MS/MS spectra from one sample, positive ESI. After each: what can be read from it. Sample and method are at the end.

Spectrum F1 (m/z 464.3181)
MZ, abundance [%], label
149.096, 100, C10H13O+
75.027, 64, 
446.309, 63, C21H45NNaO7+
92.053, 22, 
337.254, 9, 
150.099, 8, 
157.101, 8, C12H13+
81.070, 7, C6H9+
356.872, 7, 
398.305, 7, 
371.738, 6, 
255.925, 6, 
123.116, 5, C9H15+
Interpretation: Best ion formula, uncertain: C21H47NNaO8+. This ion alone may not settle the call. RT 360 s.

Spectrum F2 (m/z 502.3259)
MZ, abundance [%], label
104.107, 100, C5H14NO+
443.253, 56, C21H41NaO6P+
86.096, 17, C5H12N+
502.332, 13, C24H50NNaO6P+ (precursor)
444.257, 8, 
146.982, 3, 
90.976, 3, 
Interpretation: Ion C24H50NNaO6P+, likely [M+Na]+ of C24H50NO6P; structure open. Likely class: Glycerophospholipids. RT 387 s.

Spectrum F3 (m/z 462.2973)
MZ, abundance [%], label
308.294, 100, C20H38NO+
290.283, 78, C20H36N+
462.297, 53, C23H45NO6P+ (precursor)
444.286, 42, C23H43NO5P+
95.085, 30, C7H11+
81.070, 21, C6H9+
109.101, 20, C8H13+
309.298, 18, 
149.096, 18, C10H13O+
67.055, 18, C5H7+
121.101, 15, C9H13+
69.070, 9, C5H9+
93.070, 8, C7H9+
155.010, 8, C3H8O5P+
388.262, 8, C20H39NO4P+
135.116, 7, C10H15+
107.085, 7, C8H11+
83.086, 6, C6H11+
84.081, 6, C5H10N+
58.066, 5, C3H8N+
130.050, 5, C5H8NO3+
133.101, 5, C10H13+
70.065, 5, C4H8N+
105.070, 5, C8H9+
123.117, 4, C9H15+
55.055, 4, C4H7+
445.289, 4, 
163.148, 4, 
Interpretation: Probably LPE O-18:3, C23H44NO6P, as [M+H]+. RT 369 s.

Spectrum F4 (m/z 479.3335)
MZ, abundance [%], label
479.334, 100, C26H48NaO6+ (precursor)
115.036, 35, C3H8NaO3+
421.440, 3, 
434.356, 3, 
348.733, 3, 
Interpretation: Best ion formula, uncertain: C26H48NaO6+. RT 405 s.

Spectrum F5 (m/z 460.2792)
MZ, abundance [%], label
417.237, 100, C19H39NaO6P+
176.992, 42, C3H7NaO5P+
460.279, 18, C21H44NNaO6P+ (precursor)
418.241, 15, 
399.228, 13, C19H37NaO5P+
120.966, 9, 
195.003, 7, C3H9NaO6P+
145.998, 7, C2H6NNaO3P+
119.085, 4, 
161.133, 3, 
Interpretation: Tentatively the lipid LPE O-16:1 (C21H44NO6P, [M+Na]+). RT 380 s.

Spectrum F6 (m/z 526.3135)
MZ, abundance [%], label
341.305, 100, C21H41O3+
88.039, 68, C3H6NO2+
184.073, 53, C5H15NO4P+
155.010, 35, C3H8O5P+
106.050, 30, C3H8NO3+
57.070, 18, C4H9+
98.984, 18, H4O4P+
95.086, 17, C7H11+
185.077, 16, 
71.086, 15, C5H11+
342.309, 15, 
421.273, 9, 
85.101, 8, C6H13+
173.022, 5, 
81.070, 5, C6H9+
60.045, 5, C2H6NO+
69.070, 4, C5H9+
123.117, 4, 
73.902, 3, 
100.077, 3, 
54.960, 3, 
Interpretation: Tentatively the lipid LPS 18:0 (C24H48NO9P, [M+H]+). RT 406 s.

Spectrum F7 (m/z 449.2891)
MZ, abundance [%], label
177.055, 100, C10H9O3+
151.075, 42, C9H11O2+
145.028, 17, C9H5O2+
169.026, 7, 
107.967, 5, 
90.977, 4, 
178.058, 4, 
160.833, 4, 
384.463, 4, 
198.971, 3, 
95.086, 3, 
434.294, 3, 
51.030, 3, 
Interpretation: Ion C26H41O6+, likely [M+H]+ of C26H40O6; structure open. RT 445 s.
Possible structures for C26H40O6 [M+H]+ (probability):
16-feruloyloxypalmitic acid, COc1cc(C=CC(=O)OCCCCCCCCCCCCCCCC(=O)O)ccc1O (0.46)
other (0.54)

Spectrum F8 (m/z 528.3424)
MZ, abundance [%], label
104.107, 100, C5H14NO+
469.269, 53, C23H43NaO6P+
86.096, 23, C5H12N+
528.342, 11, C26H52NNaO6P+ (precursor)
95.085, 10, C7H11+
81.070, 9, C6H9+
481.816, 7, 
337.345, 6, C23H45O+
83.086, 6, C6H11+
114.131, 6, 
469.051, 6, 
227.744, 5, 
231.265, 5, 
123.116, 5, C9H15+
172.170, 5, C10H22NO+
Interpretation: Probably LPC O-18:2, C26H52NO6P, as [M+Na]+. RT 397 s.

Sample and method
Organism or sample type: Mus musculus
Acquired on: Q Exactive
Study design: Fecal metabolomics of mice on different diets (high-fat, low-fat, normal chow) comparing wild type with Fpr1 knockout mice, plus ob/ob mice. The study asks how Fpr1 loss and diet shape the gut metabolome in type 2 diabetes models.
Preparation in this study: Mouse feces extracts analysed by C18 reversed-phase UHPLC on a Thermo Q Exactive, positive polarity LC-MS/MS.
Material: feces
Medium: high-fat diet
Genotype: Fpr1 knockout
Dataset: SEED - Fpr1
Tags: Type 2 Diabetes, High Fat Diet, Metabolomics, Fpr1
